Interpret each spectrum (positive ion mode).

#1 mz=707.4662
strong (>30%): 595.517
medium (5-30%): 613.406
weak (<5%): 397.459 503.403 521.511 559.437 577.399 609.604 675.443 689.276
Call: Tentative composition C38H69NaO8P+. This ion alone may not settle the call. Much of the strong signal is not assigned to this ion. Eluted at 2526 s. Energy setting: 35.

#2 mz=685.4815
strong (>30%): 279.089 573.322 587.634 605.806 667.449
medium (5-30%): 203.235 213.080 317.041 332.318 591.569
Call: Tentative composition C38H70O8P+. This scan alone may not settle the call. Much of the strong signal is not assigned to this ion. Eluted at 2526 s. Energy setting: 35.

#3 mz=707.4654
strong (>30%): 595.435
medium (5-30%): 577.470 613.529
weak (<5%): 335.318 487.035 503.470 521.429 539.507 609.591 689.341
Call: Tentatively the lipid PA 35:3 (C38H69O8P, [M+Na]+). This ion alone may not settle the call. (p = 0.62). Eluted at 2527 s. Energy setting: 35.

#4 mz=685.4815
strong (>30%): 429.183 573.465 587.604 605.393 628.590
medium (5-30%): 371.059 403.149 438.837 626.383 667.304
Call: Tentative composition C38H70O8P+. This scan alone may not settle the call. Eluted at 2528 s. Energy setting: 35.

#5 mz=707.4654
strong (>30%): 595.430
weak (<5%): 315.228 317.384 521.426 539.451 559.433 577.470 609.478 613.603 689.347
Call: Tentatively the lipid PA 35:3 (C38H69O8P, [M+Na]+). This ion alone may not settle the call. (p = 0.66). Eluted at 2529 s. Energy setting: 35.

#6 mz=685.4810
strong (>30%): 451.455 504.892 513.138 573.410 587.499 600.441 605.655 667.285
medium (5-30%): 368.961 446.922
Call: Tentative composition C38H70O8P+. This scan alone may not settle the call. Much of the strong signal is not assigned to this ion. Eluted at 2530 s. Energy setting: 35.

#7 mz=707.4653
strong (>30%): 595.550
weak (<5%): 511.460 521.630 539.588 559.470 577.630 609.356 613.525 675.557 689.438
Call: Tentative composition C38H69NaO8P+. This ion alone may not settle the call. Much of the strong signal is not assigned to this ion. Eluted at 2531 s. Energy setting: 35.

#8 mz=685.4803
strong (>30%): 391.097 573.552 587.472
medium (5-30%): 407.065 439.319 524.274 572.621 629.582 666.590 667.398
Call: Tentative composition C38H70O8P+. This scan alone may not settle the call. Much of the strong signal is not assigned to this ion. Eluted at 2532 s. Energy setting: 35.

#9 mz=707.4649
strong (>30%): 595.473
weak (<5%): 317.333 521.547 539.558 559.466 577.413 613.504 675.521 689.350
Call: Tentative composition C40H68O8P+. (p = 0.55). Eluted at 2533 s. Energy setting: 35.
Possible structures for C40H67O8P [M+H]+ (probability): CCC=CCC=CCC=CCC=CCC=CCCCCCC(=O)OC(COC(=O)CCCCCCCC=CCCCC)COP(=O)(O)OC, p=16%; CCC=CCC=CCC=CCC=CCCCCCCC(=O)OC(COC(=O)CCCCCCCC=CCC=CCCC)COP(=O)(O)OC, p=7%; CCC=CCC=CCC=CCCCCCCCCCC(=O)OC(COC(=O)CCCCCC=CCC=CCC=CCC)COP(=O)(O)OC, p=7%; CCC=CCC=CCC=CCCCCCCCC(=O)OCC(COP(=O)(O)OC)OC(=O)CCCCCCCC=CCC=CCC=CCC, p=6%; CCC=CCC=CCC=CCC=CCCCCC(=O)OC(COC(=O)CCCCCCCC=CCC=CCCCCC)COP(=O)(O)OC, p=5%; other, p=59%
Annotated peaks: 595.473: C39H63O4+ (loss of CH5O4P)

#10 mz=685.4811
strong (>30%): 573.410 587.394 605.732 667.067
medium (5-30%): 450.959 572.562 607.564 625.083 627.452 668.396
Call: Tentative composition C38H70O8P+. This scan alone may not settle the call. Much of the strong signal is not assigned to this ion. Eluted at 2534 s. Energy setting: 35.

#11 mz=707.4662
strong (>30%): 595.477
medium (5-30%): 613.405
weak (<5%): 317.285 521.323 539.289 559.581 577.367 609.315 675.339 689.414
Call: Tentative composition C38H69NaO8P+. This ion alone may not settle the call. Eluted at 2534 s. Energy setting: 35.

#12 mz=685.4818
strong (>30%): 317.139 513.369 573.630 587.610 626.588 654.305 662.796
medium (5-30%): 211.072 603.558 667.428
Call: Tentative composition C38H70O8P+. This scan alone may not settle the call. Much of the strong signal is not assigned to this ion. Eluted at 2535 s. Energy setting: 35.

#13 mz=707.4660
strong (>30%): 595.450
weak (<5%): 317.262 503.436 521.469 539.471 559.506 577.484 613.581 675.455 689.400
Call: Tentatively the lipid PA 35:3 (C38H69O8P, [M+Na]+). This ion alone may not settle the call. (p = 0.64). Eluted at 2536 s. Energy setting: 35.

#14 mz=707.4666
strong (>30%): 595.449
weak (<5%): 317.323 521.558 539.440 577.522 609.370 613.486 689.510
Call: Tentatively the lipid PA 35:3 (C38H69O8P, [M+Na]+). This ion alone may not settle the call. (p = 0.65). Eluted at 2538 s. Energy setting: 35.
Annotated peaks: 613.486: C37H66NaO5+ (loss of CH3O3P)

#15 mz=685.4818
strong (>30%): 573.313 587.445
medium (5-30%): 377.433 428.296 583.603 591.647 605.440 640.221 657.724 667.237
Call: Tentative composition C38H70O8P+. This scan alone may not settle the call. Much of the strong signal is not assigned to this ion. Eluted at 2539 s. Energy setting: 35.

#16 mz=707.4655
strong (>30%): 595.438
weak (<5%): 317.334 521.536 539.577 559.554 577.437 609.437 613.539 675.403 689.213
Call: Tentatively the lipid PA 35:3 (C38H69O8P, [M+Na]+). This ion alone may not settle the call. (p = 0.51). Eluted at 2540 s. Energy setting: 35.

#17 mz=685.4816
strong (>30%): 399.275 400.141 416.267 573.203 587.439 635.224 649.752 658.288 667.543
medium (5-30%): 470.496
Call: Tentative composition C38H70O8P+. This scan alone may not settle the call. Much of the strong signal is not assigned to this ion. Eluted at 2540 s. Energy setting: 35.

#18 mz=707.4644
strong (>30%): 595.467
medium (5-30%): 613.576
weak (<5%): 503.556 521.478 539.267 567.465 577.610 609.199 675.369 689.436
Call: Tentatively the lipid PA 35:3 (C38H69O8P, [M+Na]+). This ion alone may not settle the call. (p = 0.52). Eluted at 2542 s. Energy setting: 35.

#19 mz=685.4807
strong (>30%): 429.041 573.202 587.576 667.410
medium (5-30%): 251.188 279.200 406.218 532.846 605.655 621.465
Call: Tentative composition C38H70O8P+. This scan alone may not settle the call. Much of the strong signal is not assigned to this ion. Eluted at 2542 s. Energy setting: 35.

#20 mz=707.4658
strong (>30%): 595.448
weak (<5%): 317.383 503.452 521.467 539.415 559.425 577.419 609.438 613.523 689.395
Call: Tentatively the lipid PA 35:3 (C38H69O8P, [M+Na]+). This ion alone may not settle the call. (p = 0.59). Eluted at 2544 s. Energy setting: 35.

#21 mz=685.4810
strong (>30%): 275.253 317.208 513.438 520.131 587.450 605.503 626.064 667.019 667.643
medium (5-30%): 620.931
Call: Tentative composition C38H70O8P+. This scan alone may not settle the call. Much of the strong signal is not assigned to this ion. Eluted at 2544 s. Energy setting: 35.

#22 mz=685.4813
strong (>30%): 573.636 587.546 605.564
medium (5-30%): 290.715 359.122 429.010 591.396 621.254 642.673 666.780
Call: Tentative composition C38H70O8P+. This scan alone may not settle the call. Much of the strong signal is not assigned to this ion. Eluted at 2546 s. Energy setting: 35.

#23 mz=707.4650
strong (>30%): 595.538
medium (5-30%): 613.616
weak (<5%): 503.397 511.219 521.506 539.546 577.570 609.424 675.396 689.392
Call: Tentative composition C38H69NaO8P+. This ion alone may not settle the call. Much of the strong signal is not assigned to this ion. Eluted at 2547 s. Energy setting: 35.

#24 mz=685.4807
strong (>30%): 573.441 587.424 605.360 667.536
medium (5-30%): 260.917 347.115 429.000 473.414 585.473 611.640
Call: Tentative composition C38H70O8P+. This scan alone may not settle the call. Eluted at 2548 s. Energy setting: 35.

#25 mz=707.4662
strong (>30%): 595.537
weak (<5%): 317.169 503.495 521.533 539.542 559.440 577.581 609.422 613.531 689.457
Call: Tentative composition C38H69NaO8P+. This ion alone may not settle the call. Much of the strong signal is not assigned to this ion. Eluted at 2549 s. Energy setting: 35.

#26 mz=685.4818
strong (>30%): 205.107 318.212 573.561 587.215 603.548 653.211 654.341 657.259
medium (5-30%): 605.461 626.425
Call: Tentative composition C38H70O8P+. This scan alone may not settle the call. Much of the strong signal is not assigned to this ion. Eluted at 2550 s. Energy setting: 35.

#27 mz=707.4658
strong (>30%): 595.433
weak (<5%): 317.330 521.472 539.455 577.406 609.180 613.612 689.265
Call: Tentatively the lipid PA 35:3 (C38H69O8P, [M+Na]+). This ion alone may not settle the call. (p = 0.66). Eluted at 2551 s. Energy setting: 35.

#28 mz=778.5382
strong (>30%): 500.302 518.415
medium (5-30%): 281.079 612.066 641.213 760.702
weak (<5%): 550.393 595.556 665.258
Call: Tentative composition C44H77NO8P+. Eluted at 2551 s. Energy setting: 35.

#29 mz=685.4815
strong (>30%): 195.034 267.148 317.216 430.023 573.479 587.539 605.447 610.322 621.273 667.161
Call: Tentative composition C38H70O8P+. This scan alone may not settle the call. Much of the strong signal is not assigned to this ion. Eluted at 2552 s. Energy setting: 35.

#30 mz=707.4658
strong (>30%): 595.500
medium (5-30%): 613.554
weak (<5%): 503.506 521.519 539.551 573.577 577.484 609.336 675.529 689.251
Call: Tentative composition C38H69NaO8P+. This ion alone may not settle the call. Much of the strong signal is not assigned to this ion. Eluted at 2552 s. Energy setting: 35.

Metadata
Organism listed for the study: Brassica oleracea var. capitata
Mass spectrometer: LTQ-FT (Thermo Fisher Scientific)
Sample metadata: cultivar: Kinkei201gou; organism: Brassica oleracea var. capitata; tissue: leaf
Study: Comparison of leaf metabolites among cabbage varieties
